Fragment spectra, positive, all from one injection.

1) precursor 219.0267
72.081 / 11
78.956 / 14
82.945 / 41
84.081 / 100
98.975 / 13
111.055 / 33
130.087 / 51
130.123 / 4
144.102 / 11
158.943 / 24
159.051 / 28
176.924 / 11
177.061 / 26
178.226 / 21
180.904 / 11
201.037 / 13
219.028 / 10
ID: Fragments with one fitting formula: 111.055 C5H7N2O+. No confident formula. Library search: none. Collision energy 25.

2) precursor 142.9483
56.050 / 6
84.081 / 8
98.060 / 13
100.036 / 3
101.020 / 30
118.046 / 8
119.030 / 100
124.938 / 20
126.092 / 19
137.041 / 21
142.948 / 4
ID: Neutral losses: H2O to 124.938. No confident formula. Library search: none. Collision energy 30.

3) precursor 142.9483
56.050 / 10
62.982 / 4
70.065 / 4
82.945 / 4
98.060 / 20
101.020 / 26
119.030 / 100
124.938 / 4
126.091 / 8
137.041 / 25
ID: No confident formula. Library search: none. Collision energy 40.

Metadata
Organism listed for the study: Homo sapiens
Title: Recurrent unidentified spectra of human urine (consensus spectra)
